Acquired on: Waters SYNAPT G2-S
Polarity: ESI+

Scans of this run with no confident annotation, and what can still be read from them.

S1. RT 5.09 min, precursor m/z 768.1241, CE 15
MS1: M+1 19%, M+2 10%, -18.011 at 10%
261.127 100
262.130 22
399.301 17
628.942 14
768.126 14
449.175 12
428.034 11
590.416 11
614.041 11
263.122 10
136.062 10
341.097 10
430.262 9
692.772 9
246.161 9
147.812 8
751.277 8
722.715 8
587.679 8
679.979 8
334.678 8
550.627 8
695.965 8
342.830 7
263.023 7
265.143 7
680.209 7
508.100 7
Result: [M+H]+ of C21H36N7O16P3S; best candidate, uncertain: Coenzyme a, CC(C)(COP(=O)(O)OP(=O)(O)OCC1OC(n2cnc3c(N)ncnc32)C(O)C1OP(=O)(O)O)C(O)C(=O)NCCC(=O)NCCS. (p = 0.57).
Chance of each structure for C21H36N7O16P3S [M+H]+: Coenzyme a, CC(C)(COP(=O)(O)OP(=O)(O)OCC1OC(n2cnc3c(N)ncnc32)C(O)C1OP(=O)(O)O)C(O)C(=O)NCCC(=O)NCCS: 57%; CC(C)(COP(=O)(O)OP(=O)(O)OCC1OC(n2cnc3c(N)ncnc32)C(OP(=O)(O)O)C1O)C(O)C(=O)NCCC(=O)NCCS: 19%; CC(C)(CC(O)C(=O)NCCC(=O)NCCS)OP(=O)(O)OP(=O)(O)OCC1OC(n2cnc3c(N)ncnc32)C(O)C1OP(=O)(O)O: 8%; none of these: 16%

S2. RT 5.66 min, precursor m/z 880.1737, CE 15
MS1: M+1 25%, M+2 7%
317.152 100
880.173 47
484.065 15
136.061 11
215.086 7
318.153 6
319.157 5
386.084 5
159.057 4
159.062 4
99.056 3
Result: Ion C27H45N7O18P3S+, likely [M+H]+ of C27H44N7O18P3S; structure open. Likely class: Fatty Acyls. (p = 0.82).
Chance of each structure for C27H44N7O18P3S [M+H]+: CCC(=O)OC1C(OP(=O)(O)O)C(COP(=O)(O)OP(=O)(O)OCC(C)(C)C(O)C(=O)NCCC(=O)NCCSC(=O)CC)OC1n1cnc2c(N)ncnc21 (in silico): 19%; none of these: 81%

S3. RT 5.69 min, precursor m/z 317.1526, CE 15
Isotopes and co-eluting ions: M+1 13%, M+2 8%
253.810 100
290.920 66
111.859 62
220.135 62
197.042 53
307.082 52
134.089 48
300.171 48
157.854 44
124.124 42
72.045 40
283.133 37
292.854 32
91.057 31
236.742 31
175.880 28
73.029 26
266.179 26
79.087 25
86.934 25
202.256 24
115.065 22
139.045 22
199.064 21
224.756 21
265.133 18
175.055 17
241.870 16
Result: Unknown.

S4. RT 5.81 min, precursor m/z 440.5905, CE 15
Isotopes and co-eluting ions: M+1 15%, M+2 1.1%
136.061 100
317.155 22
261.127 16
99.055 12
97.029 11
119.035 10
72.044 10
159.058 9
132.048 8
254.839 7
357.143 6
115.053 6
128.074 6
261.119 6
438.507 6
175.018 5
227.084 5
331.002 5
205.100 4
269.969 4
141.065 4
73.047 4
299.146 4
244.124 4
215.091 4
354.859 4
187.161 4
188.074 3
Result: Likely multiply charged ion. Another ion of the same compound would help confirm this. (p = 0.90)

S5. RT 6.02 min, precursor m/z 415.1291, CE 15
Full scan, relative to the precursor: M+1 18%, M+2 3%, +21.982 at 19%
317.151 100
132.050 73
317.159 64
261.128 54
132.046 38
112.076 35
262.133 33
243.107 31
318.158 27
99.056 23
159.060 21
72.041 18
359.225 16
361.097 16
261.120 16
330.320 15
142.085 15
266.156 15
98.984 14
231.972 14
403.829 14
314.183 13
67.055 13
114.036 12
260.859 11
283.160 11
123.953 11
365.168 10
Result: Mass differences fit 3 H2O to 361.097, H3PO4 to 317.151.

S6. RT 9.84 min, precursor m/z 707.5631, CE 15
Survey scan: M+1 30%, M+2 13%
365.278 100
366.279 45
618.131 17
87.996 17
208.889 16
707.563 16 C38H76N4NaO6+ (precursor)
125.026 14
106.121 13
146.185 13
410.954 12
385.997 12
307.275 12 C19H35N2O+
687.604 11
322.992 11
240.233 11 C15H30NO+
295.887 11
116.864 11
641.053 11
357.234 11
492.834 11
676.776 10
269.930 10
560.995 10
678.704 9
317.179 9
104.008 9
63.935 9
324.969 9
Result: Tentatively Lauramidopropyl betaine, CCCCCCCCCCCC(=O)NCCC[N+](C)(C)CC(=O)[O-] or a related isomer (C19H38N2O3, [2M+Na]+). Another ion of the same compound would help confirm this. (p = 0.57)

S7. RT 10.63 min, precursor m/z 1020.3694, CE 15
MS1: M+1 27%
513.370 100
1020.364 63 C38H69N7O17P3S+ (precursor)
514.374 20
411.300 13
428.039 12
922.626 10
807.433 9
449.158 9
62.006 8 CH4NS+
811.169 8 C26H46N4O17P3S+
721.775 8
64.954 8
263.925 8
410.744 7
360.737 7
682.160 7
97.031 7
136.059 7 C4H10NO4+
213.222 7 C14H29O+
264.880 7
857.180 7
142.085 7
848.532 6
1002.508 6
266.834 6
949.171 6
696.661 6
151.145 6
Result: Ion C38H69N7O17P3S+, likely [M+H]+ of C38H68N7O17P3S; structure open. (p = 0.75).
Chance of each structure for C38H68N7O17P3S [M+H]+: isoheptadecanoyl-coA, CC(C)CCCCCCCCCCCCCC(=O)SCCNC(=O)CCNC(=O)C(O)C(C)(C)COP(=O)(O)OP(=O)(O)OCC1OC(n2cnc3c(N)ncnc32)C(O)C1OP(=O)(O)O: 19%; CCCCCCCCCCCCCCCC(=O)CSCCNC(=O)CCNC(=O)C(O)C(C)(C)COP(=O)(O)OP(=O)(O)OCC1OC(n2cnc3c(N)ncnc32)C(O)C1OP(=O)(O)O: 13%; heptadecanoyl-CoA, CCCCCCCCCCCCCCCCC(=O)SCCNC(=O)CCNC(=O)C(O)C(C)(C)COP(=O)(O)OP(=O)(O)OCC1OC(n2cnc3c(N)ncnc32)C(O)C1OP(=O)(O)O: 10%; 2-methylhexadecanoyl-CoA, CCCCCCCCCCCCCCC(C)C(=O)SCCNC(=O)CCNC(=O)C(O)C(C)(C)COP(=O)(O)OP(=O)(O)OCC1OC(n2cnc3c(N)ncnc32)C(O)C1OP(=O)(O)O: 6%; 3-methylpalmitoyl-CoA, CCCCCCCCCCCCCC(C)CC(=O)SCCNC(=O)CCNC(=O)C(O)C(C)(C)COP(=O)(O)OP(=O)(O)OCC1OC(n2cnc3c(N)ncnc32)C(O)C1OP(=O)(O)O: 5%; none of these: 47%

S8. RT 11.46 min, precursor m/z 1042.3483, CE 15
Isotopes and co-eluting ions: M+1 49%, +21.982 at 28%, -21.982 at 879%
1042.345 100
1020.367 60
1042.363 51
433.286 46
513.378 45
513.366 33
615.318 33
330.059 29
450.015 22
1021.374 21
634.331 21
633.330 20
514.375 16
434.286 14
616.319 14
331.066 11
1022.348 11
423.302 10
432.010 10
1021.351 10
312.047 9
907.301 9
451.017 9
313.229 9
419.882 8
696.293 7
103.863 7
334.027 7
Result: Best ion formula, uncertain: C38H68N7NaO17P3S+. (p = 0.65).
Chance of each structure for C38H68N7O17P3S [M+Na]+: isoheptadecanoyl-coA, CC(C)CCCCCCCCCCCCCC(=O)SCCNC(=O)CCNC(=O)C(O)C(C)(C)COP(=O)(O)OP(=O)(O)OCC1OC(n2cnc3c(N)ncnc32)C(O)C1OP(=O)(O)O: 10%; 3-methylpalmitoyl-CoA, CCCCCCCCCCCCCC(C)CC(=O)SCCNC(=O)CCNC(=O)C(O)C(C)(C)COP(=O)(O)OP(=O)(O)OCC1OC(n2cnc3c(N)ncnc32)C(O)C1OP(=O)(O)O: 9%; 2-methylhexadecanoyl-CoA, CCCCCCCCCCCCCCC(C)C(=O)SCCNC(=O)CCNC(=O)C(O)C(C)(C)COP(=O)(O)OP(=O)(O)OCC1OC(n2cnc3c(N)ncnc32)C(O)C1OP(=O)(O)O: 9%; heptadecanoyl-CoA, CCCCCCCCCCCCCCCCC(=O)SCCNC(=O)CCNC(=O)C(O)C(C)(C)COP(=O)(O)OP(=O)(O)OCC1OC(n2cnc3c(N)ncnc32)C(O)C1OP(=O)(O)O: 7%; CCCCCCCCCCCCCCCC(=O)CSCCNC(=O)CCNC(=O)C(O)C(C)(C)COP(=O)(O)OP(=O)(O)OCC1OC(n2cnc3c(N)ncnc32)C(O)C1OP(=O)(O)O: 4%; none of these: 61%

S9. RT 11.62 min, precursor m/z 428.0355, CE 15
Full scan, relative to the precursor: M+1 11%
136.061 100
66.033 28 C4H4N+
184.113 22
257.885 20
262.815 19
94.868 15
350.065 13
298.930 13
221.098 13
133.154 13
382.023 12
177.047 11
268.142 11
275.720 10
295.786 10
189.987 10
281.090 10
206.203 10
222.209 10
384.037 10
239.295 9
55.990 9
244.976 9
307.191 9
111.061 9
396.258 9
252.298 9
320.015 9
Result: Tentatively Adenosine 3',5'-diphosphate, Nc1ncnc2c1ncn2C1OC(COP(=O)(O)O)C(OP(=O)(O)O)C1O or a related isomer (C10H15N5O10P2, [M+H]+). A better scan would help confirm this. (p = 0.51).
Chance of each structure for C10H15N5O10P2 [M+H]+: Adenosine 5'-diphosphate, Nc1ncnc2c1ncn2C1OC(COP(=O)(O)OP(=O)(O)O)C(O)C1O: 9%; adenosine-2'-5'-diphosphate, Nc1ncnc2c1ncn2C1OC(COP(=O)(O)O)C(O)C1OP(=O)(O)O: 5%; Adenosine 3',5'-diphosphate, Nc1ncnc2c1ncn2C1OC(COP(=O)(O)O)C(OP(=O)(O)O)C1O: 4%; none of these: 82%

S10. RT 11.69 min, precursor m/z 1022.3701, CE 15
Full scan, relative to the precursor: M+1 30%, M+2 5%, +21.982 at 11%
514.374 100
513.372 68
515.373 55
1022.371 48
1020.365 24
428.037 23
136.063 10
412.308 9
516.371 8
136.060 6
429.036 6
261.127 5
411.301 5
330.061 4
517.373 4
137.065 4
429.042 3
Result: Best ion formula, uncertain: C38H69N7O17P3S+. What was isolated is the M+2 isotope of that ion. (p = 0.72)

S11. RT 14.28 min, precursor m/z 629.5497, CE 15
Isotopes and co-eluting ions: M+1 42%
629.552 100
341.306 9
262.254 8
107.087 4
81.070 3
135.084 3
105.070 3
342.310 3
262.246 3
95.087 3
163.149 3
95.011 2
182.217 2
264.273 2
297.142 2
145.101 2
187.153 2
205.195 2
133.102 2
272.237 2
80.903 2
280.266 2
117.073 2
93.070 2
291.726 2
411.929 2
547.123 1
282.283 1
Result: No confident match or formula.

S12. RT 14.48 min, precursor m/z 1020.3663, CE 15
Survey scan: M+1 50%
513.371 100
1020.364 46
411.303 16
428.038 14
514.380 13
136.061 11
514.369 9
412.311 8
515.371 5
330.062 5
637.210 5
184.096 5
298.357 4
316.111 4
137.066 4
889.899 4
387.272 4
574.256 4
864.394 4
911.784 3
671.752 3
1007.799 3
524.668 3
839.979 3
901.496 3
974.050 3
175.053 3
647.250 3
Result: Ion C38H69N7O17P3S+, likely [M+H]+ of C38H68N7O17P3S; structure open. (p = 0.75).
Chance of each structure for C38H68N7O17P3S [M+H]+: 2-methylhexadecanoyl-CoA, CCCCCCCCCCCCCCC(C)C(=O)SCCNC(=O)CCNC(=O)C(O)C(C)(C)COP(=O)(O)OP(=O)(O)OCC1OC(n2cnc3c(N)ncnc32)C(O)C1OP(=O)(O)O: 15%; isoheptadecanoyl-coA, CC(C)CCCCCCCCCCCCCC(=O)SCCNC(=O)CCNC(=O)C(O)C(C)(C)COP(=O)(O)OP(=O)(O)OCC1OC(n2cnc3c(N)ncnc32)C(O)C1OP(=O)(O)O: 11%; CCCCCCCCCCCCCCCC(=O)CSCCNC(=O)CCNC(=O)C(O)C(C)(C)COP(=O)(O)OP(=O)(O)OCC1OC(n2cnc3c(N)ncnc32)C(O)C1OP(=O)(O)O: 10%; heptadecanoyl-CoA, CCCCCCCCCCCCCCCCC(=O)SCCNC(=O)CCNC(=O)C(O)C(C)(C)COP(=O)(O)OP(=O)(O)OCC1OC(n2cnc3c(N)ncnc32)C(O)C1OP(=O)(O)O: 8%; 3-methylpalmitoyl-CoA, CCCCCCCCCCCCCC(C)CC(=O)SCCNC(=O)CCNC(=O)C(O)C(C)(C)COP(=O)(O)OP(=O)(O)OCC1OC(n2cnc3c(N)ncnc32)C(O)C1OP(=O)(O)O: 7%; none of these: 49%

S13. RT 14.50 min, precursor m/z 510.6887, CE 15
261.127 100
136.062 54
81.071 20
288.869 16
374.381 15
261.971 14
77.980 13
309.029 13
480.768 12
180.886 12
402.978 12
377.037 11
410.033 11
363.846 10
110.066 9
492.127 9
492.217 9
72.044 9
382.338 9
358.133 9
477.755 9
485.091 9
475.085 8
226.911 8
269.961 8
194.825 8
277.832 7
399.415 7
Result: Unknown.
